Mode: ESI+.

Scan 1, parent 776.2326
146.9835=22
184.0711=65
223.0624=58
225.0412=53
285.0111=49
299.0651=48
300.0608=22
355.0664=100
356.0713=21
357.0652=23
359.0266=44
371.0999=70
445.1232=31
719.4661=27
No confident match or formula. Retention time: 676 s.

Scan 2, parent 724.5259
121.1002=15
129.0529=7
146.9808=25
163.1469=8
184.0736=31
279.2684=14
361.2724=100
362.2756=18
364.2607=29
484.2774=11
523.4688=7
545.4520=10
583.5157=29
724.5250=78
Ion C41H75NO7P+, likely [M+H]+ of C41H74NO7P; structure open. Likely class: Glycerophospholipids. Retention time: 696 s.
Assigned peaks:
- 724.5250: C41H75NO7P+ precursor
- 583.5157: C36H72O3P+
- 545.4520: C35H61O4+
- 523.4688: C33H63O4+
- 484.2774: C25H43NO6P+
- 361.2724: C23H37O3+
- 279.2684: C19H35O+
- 163.1469: C12H19+
- 121.1002: C9H13+

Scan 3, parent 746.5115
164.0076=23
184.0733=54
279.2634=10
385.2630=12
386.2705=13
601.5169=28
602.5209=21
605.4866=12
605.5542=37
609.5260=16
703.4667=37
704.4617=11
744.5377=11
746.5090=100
Tentative composition C41H74NNaO7P+. This ion alone may not settle the call. Retention time: 701 s.
Assigned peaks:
- 746.5090: C41H74NNaO7P+ precursor
- 704.4617: C38H68NNaO7P+ (C3H6 lost)
- 703.4667: C39H69NaO7P+ (C2H5N lost)
- 605.4866: C39H66NaO3+
- 279.2634: C17H36NaO+
- 164.0076: C2H8NNaO4P+

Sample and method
Sample origin: Mus musculus
Mass spectrometer: Bruker impact HD (Q-TOF)
This injection: time: embryonic day 15.5
Study: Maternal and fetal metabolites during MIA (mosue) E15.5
